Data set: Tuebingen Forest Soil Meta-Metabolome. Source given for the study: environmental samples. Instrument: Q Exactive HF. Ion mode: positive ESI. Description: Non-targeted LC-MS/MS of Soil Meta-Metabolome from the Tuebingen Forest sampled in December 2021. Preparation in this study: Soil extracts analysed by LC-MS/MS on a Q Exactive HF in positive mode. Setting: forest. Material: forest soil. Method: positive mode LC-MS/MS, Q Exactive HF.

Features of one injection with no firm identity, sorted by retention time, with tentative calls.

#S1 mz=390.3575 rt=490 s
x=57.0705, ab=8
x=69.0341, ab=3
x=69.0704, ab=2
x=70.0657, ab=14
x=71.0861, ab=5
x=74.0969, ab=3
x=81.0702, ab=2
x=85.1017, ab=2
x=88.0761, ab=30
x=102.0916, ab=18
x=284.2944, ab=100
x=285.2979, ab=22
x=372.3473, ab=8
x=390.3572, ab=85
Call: Likely formula C22H47NO4 ([M+H]+, ion C22H48NO4+).
Structure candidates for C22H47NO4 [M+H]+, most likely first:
  CCCCCCCCCCCCCCN(CCO)CCOCCOCCO (in silico) (13%)
  none of these (87%)
Assigned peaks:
  57.0705 = C4H9+
  70.0657 = C4H8N+
  71.0861 = C5H11+
  88.0761 = C4H10NO+
  102.0916 = C5H12NO+
  284.2944 = C18H38NO+
  372.3473 = C22H46NO3+ loss of H2O
  390.3572 = precursor

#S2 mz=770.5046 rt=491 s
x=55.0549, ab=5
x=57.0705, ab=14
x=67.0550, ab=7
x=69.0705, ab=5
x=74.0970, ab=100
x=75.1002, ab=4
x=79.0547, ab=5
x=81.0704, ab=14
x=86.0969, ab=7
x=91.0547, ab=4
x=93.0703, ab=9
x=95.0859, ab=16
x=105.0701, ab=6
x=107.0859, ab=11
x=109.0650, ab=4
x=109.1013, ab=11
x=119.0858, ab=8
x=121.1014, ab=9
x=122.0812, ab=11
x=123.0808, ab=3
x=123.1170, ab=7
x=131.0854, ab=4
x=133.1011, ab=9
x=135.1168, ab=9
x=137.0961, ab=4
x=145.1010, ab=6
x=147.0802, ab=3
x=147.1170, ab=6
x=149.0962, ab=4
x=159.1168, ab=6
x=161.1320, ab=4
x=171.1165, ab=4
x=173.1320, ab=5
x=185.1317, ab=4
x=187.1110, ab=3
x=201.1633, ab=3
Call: Tentative composition C41H72NO12+.
Assigned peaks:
  55.0549 = C4H7+
  57.0705 = C4H9+
  67.0550 = C5H7+
  69.0705 = C5H9+
  74.0970 = C4H12N+
  79.0547 = C6H7+
  81.0704 = C6H9+
  86.0969 = C5H12N+
  91.0547 = C7H7+
  93.0703 = C7H9+
  95.0859 = C7H11+
  105.0701 = C8H9+
  107.0859 = C8H11+
  109.1013 = C8H13+
  119.0858 = C9H11+
  122.0812 = C4H12NO3+
  161.1320 = C12H17+
  173.1320 = C13H17+

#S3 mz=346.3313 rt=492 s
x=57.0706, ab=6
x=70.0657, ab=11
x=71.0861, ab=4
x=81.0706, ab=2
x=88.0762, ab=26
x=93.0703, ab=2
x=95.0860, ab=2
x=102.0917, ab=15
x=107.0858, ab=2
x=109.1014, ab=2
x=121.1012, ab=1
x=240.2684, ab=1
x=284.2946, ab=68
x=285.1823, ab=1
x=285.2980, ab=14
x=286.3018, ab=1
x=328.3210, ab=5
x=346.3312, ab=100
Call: [M+H]+ of C20H43NO3; a weak lead is 2-[2-(2-hydroxyethoxy)ethyl-tetradecylamino]ethanol, CCCCCCCCCCCCCCN(CCO)CCOCCO or something close to it.
Structure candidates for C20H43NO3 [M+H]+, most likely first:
  2-[2-(2-hydroxyethoxy)ethyl-tetradecylamino]ethanol, CCCCCCCCCCCCCCN(CCO)CCOCCO (52%)
  none of these (48%)
Assigned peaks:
  57.0706 = C4H9+
  70.0657 = C4H8N+
  71.0861 = C5H11+
  88.0762 = C4H10NO+
  102.0917 = C5H12NO+
  284.2946 = C18H38NO+ loss of C2H6O2
  328.3210 = C20H42NO2+ loss of H2O
  346.3312 = precursor

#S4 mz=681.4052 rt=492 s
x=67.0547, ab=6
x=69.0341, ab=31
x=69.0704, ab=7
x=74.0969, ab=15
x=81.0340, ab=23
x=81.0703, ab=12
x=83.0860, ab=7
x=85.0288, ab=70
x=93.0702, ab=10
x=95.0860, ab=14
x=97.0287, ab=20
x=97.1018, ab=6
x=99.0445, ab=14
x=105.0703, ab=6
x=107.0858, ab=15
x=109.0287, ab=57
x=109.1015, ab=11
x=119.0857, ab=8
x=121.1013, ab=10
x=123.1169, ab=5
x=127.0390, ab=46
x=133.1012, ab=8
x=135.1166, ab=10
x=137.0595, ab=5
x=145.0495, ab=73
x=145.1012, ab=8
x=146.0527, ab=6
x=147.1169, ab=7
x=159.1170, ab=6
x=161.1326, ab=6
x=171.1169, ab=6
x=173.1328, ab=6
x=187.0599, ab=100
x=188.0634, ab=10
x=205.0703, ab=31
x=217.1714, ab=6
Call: Tentative composition C33H61O14+.
Structure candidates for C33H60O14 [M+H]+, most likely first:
  CCCCCCCCC=CCCCCCCCC(=O)OC1(O)C(O)C(COC2OC(CO)C(O)C(O)C2O)OC(OCCC)C1(O)O (9%)
  COC(=O)CCCCCCCCCCCCCCCC(C)OC1OC(COC(C)=O)C(O)C(O)C1OC1OC(CO)C(O)C(O)C1O (7%)
  CCCCCCCCC=CCCCCCCCC(=O)OCC1(OC2OC(CO)C(O)C(O)C2O)OC(CO)C(O)C1OCC(O)CO (4%)
  none of these (80%)
Assigned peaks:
  67.0547 = C5H7+
  69.0341 = C4H5O+
  69.0704 = C5H9+
  81.0340 = C5H5O+
  81.0703 = C6H9+
  83.0860 = C6H11+
  85.0288 = C4H5O2+
  93.0702 = C7H9+
  95.0860 = C7H11+
  97.0287 = C5H5O2+
  97.1018 = C7H13+
  99.0445 = C5H7O2+
  105.0703 = C8H9+
  107.0858 = C8H11+
  109.0287 = C6H5O2+
  109.1015 = C8H13+
  119.0857 = C9H11+
  127.0390 = C6H7O3+
  137.0595 = C8H9O2+
  145.0495 = C6H9O4+
  161.1326 = C12H17+
  171.1169 = C13H15+
  173.1328 = C13H17+
  187.0599 = C8H11O5+
  205.0703 = C8H13O6+

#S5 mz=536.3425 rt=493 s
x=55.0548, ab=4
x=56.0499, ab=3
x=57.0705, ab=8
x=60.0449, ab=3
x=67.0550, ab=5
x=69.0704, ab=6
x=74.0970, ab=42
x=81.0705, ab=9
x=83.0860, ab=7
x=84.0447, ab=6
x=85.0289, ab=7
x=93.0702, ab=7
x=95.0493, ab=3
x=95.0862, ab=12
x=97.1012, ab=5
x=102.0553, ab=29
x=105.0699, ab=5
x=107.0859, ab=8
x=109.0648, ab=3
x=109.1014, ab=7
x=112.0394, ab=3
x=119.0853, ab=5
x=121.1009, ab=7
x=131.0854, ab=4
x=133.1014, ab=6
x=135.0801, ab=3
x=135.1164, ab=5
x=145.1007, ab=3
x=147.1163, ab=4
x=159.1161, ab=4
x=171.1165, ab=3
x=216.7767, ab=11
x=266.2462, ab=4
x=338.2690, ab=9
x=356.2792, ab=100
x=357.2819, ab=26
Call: Neutral losses: C6H12O6 to 356.2792. By mass alone: 119.0853 C9H11+, 109.1014 C8H13+, 107.0859 C8H11+, 102.0553 C4H8NO2+, 93.0702 C7H9+, 85.0289 C4H5O2+, 84.0447 C4H6NO+, 83.0860 C6H11+, 69.0704 C5H9+.

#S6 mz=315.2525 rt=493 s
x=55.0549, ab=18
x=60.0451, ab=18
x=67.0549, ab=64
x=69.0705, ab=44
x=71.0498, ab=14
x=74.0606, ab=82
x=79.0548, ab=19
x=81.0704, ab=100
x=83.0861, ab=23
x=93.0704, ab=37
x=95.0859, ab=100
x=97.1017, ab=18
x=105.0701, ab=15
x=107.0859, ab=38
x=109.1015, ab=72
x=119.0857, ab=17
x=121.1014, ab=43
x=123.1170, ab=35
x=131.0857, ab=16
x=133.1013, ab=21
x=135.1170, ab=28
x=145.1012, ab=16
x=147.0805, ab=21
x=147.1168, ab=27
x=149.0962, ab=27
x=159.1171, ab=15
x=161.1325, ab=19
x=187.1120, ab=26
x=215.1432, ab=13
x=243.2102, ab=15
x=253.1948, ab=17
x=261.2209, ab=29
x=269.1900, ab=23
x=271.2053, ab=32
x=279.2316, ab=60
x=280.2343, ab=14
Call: Likely formula C18H34O4 ([M+H]+, ion C18H35O4+).
Structure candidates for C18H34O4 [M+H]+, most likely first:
  18-hydroxy-(9,10)-epoxy-octadecanoate, O=C(O)CCCCCCCC1OC1CCCCCCCCO (10%)
  none of these (90%)
Assigned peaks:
  55.0549 = C4H7+
  67.0549 = C5H7+
  69.0705 = C5H9+
  71.0498 = C4H7O+
  79.0548 = C6H7+
  81.0704 = C6H9+
  83.0861 = C6H11+
  93.0704 = C7H9+
  95.0859 = C7H11+
  97.1017 = C7H13+
  105.0701 = C8H9+
  107.0859 = C8H11+
  109.1015 = C8H13+
  119.0857 = C9H11+
  147.0805 = C10H11O+
  149.0962 = C10H13O+
  161.1325 = C12H17+
  243.2102 = C18H27+ loss of H8O4
  261.2209 = C18H29O+ loss of 3 H2O
  279.2316 = C18H31O2+ loss of 2 H2O

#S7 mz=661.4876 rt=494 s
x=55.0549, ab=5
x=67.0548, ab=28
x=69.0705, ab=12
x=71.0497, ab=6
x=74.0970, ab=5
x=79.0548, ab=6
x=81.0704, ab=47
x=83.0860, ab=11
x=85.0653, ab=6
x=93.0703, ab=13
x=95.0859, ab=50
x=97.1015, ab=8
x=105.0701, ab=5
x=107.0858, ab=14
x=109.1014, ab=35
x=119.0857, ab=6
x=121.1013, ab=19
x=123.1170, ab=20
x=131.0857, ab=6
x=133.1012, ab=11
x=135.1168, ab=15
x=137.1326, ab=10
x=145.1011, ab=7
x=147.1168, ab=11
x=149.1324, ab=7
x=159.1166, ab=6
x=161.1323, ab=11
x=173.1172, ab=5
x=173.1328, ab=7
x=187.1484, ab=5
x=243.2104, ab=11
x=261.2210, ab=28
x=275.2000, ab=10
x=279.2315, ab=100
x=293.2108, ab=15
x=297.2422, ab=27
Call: Candidate ion formulas, none certain: C36H69O10+ (87% of fragment height). If right, neutral C36H68O10, [M+H]+. If C36H69O10+: main product ions: 297.2422 C18H33O3+, 293.2108 C18H29O3+, 279.2315 C18H31O2+, 275.2000 C18H27O2+, 261.2210 C18H29O+, 243.2104 C18H27+, 187.1484 C14H19+, 173.1328 C13H17+, 173.1172 C9H17O3+, 161.1323 C12H17+, 149.1324 C11H17+, 137.1326 C10H17+, 119.0857 C9H11+, 109.1014 C8H13+, 107.0858 C8H11+, 105.0701 C8H9+, 97.1015 C7H13+, 95.0859 C7H11+, 93.0703 C7H9+, 85.0653 C5H9O+, 83.0860 C6H11+, 81.0704 C6H9+, 79.0548 C6H7+, 71.0497 C4H7O+, 69.0705 C5H9+, 67.0548 C5H7+, 55.0549 C4H7+.

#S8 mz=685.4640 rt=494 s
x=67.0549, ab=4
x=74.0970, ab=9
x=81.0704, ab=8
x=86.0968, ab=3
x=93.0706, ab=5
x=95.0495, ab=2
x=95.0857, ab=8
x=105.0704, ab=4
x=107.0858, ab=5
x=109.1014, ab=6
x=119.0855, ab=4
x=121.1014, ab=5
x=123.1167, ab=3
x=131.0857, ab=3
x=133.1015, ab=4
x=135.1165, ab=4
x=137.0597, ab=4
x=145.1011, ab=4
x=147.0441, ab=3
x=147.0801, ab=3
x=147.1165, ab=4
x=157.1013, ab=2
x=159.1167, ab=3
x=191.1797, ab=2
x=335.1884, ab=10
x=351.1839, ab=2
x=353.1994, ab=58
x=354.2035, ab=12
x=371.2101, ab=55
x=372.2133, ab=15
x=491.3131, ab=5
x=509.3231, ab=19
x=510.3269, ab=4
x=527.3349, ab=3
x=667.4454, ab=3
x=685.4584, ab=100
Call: By mass alone: 119.0855 C9H11+, 109.1014 C8H13+, 107.0858 C8H11+, 105.0704 C8H9+, 95.0857 C7H11+, 86.0968 C5H12N+, 81.0704 C6H9+.

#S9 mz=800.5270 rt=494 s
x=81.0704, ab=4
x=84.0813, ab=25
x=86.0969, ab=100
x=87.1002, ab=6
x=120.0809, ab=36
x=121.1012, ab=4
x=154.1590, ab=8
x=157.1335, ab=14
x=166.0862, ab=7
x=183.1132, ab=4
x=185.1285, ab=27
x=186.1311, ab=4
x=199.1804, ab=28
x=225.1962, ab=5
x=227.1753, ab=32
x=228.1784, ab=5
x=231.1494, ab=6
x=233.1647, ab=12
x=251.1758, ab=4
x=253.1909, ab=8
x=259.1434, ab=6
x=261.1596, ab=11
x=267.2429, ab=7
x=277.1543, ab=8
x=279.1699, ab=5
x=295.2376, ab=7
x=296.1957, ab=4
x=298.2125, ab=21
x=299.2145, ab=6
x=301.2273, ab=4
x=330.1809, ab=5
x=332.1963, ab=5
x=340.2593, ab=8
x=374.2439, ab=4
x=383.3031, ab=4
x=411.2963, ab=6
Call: Tentative composition C42H70N7O8+.
Assigned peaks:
  81.0704 = C6H9+
  84.0813 = C5H10N+
  86.0969 = C5H12N+
  120.0809 = C8H10N+
  154.1590 = C10H20N+
  157.1335 = C8H17N2O+
  166.0862 = C9H12NO2+
  183.1132 = C9H15N2O2+
  185.1285 = C9H17N2O2+
  199.1804 = C11H23N2O+
  225.1962 = C13H25N2O+
  227.1753 = C12H23N2O2+
  231.1494 = C14H19N2O+
  233.1647 = C14H21N2O+
  251.1758 = C14H23N2O2+
  253.1909 = C14H25N2O2+
  261.1596 = C15H21N2O2+
  267.2429 = C16H31N2O+
  277.1543 = C15H21N2O3+
  279.1699 = C15H23N2O3+
  295.2376 = C17H31N2O2+
  298.2125 = C15H28N3O3+
  301.2273 = C19H29N2O+
  330.1809 = C18H24N3O3+
  332.1963 = C18H26N3O3+
  340.2593 = C18H34N3O3+
  374.2439 = C21H32N3O3+

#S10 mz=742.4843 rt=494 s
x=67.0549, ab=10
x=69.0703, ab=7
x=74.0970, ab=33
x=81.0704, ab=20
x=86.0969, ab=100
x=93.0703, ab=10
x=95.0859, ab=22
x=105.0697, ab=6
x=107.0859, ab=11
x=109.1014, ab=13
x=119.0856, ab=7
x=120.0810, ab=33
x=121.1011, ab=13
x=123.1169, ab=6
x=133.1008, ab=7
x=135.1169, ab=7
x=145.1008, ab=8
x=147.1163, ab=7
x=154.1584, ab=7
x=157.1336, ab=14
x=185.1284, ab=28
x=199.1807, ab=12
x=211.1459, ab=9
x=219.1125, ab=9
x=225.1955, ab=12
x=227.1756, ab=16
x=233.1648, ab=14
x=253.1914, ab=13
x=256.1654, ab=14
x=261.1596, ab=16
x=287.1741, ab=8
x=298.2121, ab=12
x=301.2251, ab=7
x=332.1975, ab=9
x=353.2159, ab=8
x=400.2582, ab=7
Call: Candidate ion formulas, none certain: C38H68N3O11+ (92% of fragment height). By mass alone: 157.1336 C8H17N2O+, 120.0810 C8H10N+, 119.0856 C9H11+, 109.1014 C8H13+, 107.0859 C8H11+, 105.0697 C8H9+, 95.0859 C7H11+, 93.0703 C7H9+, 86.0969 C5H12N+, 81.0704 C6H9+, 74.0970 C4H12N+, 69.0703 C5H9+. Commonly read as 120.0810 (phenylalanine immonium), 86.0969 (leucine or isoleucine immonium), though other structures fit.

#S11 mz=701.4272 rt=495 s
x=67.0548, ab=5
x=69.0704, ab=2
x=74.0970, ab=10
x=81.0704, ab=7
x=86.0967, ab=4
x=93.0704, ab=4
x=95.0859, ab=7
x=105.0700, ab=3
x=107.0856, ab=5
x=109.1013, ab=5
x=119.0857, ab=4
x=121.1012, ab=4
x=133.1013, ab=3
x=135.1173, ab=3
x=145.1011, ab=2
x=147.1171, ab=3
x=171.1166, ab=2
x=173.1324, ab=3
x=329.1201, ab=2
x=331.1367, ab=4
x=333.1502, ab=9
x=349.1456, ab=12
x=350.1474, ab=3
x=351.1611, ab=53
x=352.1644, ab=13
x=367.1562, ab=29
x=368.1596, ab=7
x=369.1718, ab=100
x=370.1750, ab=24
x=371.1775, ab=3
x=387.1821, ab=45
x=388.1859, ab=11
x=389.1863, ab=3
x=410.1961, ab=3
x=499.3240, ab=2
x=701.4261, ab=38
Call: By mass alone: 95.0859 C7H11+, 81.0704 C6H9+.

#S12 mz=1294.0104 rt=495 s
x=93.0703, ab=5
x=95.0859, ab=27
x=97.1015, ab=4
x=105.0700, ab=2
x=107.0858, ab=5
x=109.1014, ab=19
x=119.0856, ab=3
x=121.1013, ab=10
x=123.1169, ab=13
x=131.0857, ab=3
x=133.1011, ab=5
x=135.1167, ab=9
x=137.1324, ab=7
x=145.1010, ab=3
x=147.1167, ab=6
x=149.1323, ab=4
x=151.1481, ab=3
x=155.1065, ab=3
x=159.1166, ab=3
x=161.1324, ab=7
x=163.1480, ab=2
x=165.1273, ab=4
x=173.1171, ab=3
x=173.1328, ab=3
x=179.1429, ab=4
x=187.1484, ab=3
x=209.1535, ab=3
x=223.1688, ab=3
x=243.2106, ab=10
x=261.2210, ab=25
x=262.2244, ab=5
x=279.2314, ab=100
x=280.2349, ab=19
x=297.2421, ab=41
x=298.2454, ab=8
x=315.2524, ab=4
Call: Likely formula C36H70O9 ([2M+H]+, ion C72H141O18+). This ion alone may not settle the call.
Assigned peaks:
  93.0703 = C7H9+
  95.0859 = C7H11+
  97.1015 = C7H13+
  107.0858 = C8H11+
  109.1014 = C8H13+
  137.1324 = C10H17+
  149.1323 = C11H17+
  161.1324 = C12H17+
  243.2106 = C18H27+
  261.2210 = C18H29O+
  279.2314 = C18H31O2+
  297.2421 = C18H33O3+
  315.2524 = C18H35O4+

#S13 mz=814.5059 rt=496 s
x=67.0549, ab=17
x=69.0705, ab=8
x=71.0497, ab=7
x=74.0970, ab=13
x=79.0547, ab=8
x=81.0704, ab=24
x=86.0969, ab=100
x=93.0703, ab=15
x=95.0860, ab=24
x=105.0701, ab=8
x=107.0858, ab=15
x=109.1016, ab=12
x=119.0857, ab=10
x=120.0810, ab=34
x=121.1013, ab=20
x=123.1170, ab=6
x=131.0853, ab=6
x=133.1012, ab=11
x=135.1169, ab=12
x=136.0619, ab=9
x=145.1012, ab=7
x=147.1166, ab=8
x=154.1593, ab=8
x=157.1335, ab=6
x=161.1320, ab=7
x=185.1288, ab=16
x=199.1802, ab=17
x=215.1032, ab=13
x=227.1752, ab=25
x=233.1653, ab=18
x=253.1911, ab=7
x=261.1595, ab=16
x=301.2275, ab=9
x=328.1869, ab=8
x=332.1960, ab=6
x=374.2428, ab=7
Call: By mass alone: 157.1335 C8H17N2O+, 154.1593 C10H20N+, 136.0619 C5H6N5+, 120.0810 C8H10N+, 119.0857 C9H11+, 109.1016 C8H13+, 107.0858 C8H11+, 105.0701 C8H9+, 95.0860 C7H11+, 93.0703 C7H9+, 86.0969 C5H12N+, 81.0704 C6H9+, 79.0547 C6H7+, 74.0970 C4H12N+, 71.0497 C4H7O+. Commonly read as 120.0810 (phenylalanine immonium), 86.0969 (leucine or isoleucine immonium), though other structures fit.

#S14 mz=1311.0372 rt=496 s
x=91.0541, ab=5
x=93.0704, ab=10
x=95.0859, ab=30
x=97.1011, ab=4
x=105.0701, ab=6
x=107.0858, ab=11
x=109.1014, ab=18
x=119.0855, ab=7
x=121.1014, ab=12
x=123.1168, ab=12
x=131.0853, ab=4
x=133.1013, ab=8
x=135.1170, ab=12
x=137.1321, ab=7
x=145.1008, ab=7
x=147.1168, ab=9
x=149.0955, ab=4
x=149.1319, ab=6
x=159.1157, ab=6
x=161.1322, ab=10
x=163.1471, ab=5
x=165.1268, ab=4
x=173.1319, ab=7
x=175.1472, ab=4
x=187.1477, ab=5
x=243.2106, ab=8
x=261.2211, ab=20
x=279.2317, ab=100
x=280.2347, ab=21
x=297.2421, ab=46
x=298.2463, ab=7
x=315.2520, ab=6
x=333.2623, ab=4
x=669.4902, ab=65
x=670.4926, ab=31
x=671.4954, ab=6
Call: Likely formula C36H70O9 ([2M+NH4]+, ion C72H144NO18+). This ion alone may not settle the call.
Assigned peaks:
  91.0541 = C7H7+
  93.0704 = C7H9+
  95.0859 = C7H11+
  97.1011 = C7H13+
  105.0701 = C8H9+
  107.0858 = C8H11+
  109.1014 = C8H13+
  119.0855 = C9H11+
  137.1321 = C10H17+
  149.1319 = C11H17+
  161.1322 = C12H17+
  165.1268 = C11H17O+
  173.1319 = C13H17+
  187.1477 = C14H19+
  243.2106 = C18H27+
  261.2211 = C18H29O+
  279.2317 = C18H31O2+
  297.2421 = C18H33O3+

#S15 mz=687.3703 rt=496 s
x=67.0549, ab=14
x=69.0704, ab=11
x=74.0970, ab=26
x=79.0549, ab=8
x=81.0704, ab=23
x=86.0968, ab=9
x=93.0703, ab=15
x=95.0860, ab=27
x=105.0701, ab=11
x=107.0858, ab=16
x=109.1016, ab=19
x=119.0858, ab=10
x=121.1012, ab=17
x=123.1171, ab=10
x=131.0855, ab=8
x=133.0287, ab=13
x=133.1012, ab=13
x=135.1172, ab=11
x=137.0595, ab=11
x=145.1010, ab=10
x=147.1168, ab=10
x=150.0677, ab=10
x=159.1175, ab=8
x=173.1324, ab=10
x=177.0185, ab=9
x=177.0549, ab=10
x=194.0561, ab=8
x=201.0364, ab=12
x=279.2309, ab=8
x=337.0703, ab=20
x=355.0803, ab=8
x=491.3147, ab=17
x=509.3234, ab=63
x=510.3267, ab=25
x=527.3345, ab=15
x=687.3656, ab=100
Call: By mass alone: 173.1324 C13H17+, 119.0858 C9H11+, 109.1016 C8H13+, 107.0858 C8H11+, 105.0701 C8H9+, 95.0860 C7H11+, 93.0703 C7H9+, 86.0968 C5H12N+, 81.0704 C6H9+, 69.0704 C5H9+. Commonly read as 86.0968 (leucine or isoleucine immonium), though other structures fit.

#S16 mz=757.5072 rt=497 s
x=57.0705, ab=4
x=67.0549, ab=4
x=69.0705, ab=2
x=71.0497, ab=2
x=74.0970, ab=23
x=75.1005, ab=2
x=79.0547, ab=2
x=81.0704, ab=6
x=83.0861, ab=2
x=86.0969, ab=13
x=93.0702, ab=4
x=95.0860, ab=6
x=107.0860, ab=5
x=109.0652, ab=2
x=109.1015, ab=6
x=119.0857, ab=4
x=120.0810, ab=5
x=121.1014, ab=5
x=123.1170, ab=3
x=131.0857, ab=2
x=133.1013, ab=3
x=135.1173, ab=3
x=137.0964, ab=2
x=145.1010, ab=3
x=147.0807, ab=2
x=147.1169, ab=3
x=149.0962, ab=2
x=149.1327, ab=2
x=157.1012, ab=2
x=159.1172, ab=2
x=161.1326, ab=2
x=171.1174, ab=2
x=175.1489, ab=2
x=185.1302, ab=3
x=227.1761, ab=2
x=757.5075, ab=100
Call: By mass alone: 171.1174 C13H15+, 161.1326 C12H17+, 157.1012 C12H13+, 149.1327 C11H17+, 149.0962 C10H13O+, 137.0964 C9H13O+, 120.0810 C8H10N+, 119.0857 C9H11+, 109.1015 C8H13+, 109.0652 C7H9O+, 107.0860 C8H11+, 95.0860 C7H11+, 93.0702 C7H9+, 86.0969 C5H12N+, 83.0861 C6H11+, 81.0704 C6H9+, 79.0547 C6H7+. Commonly read as 120.0810 (phenylalanine immonium), 86.0969 (leucine or isoleucine immonium), though other structures fit.
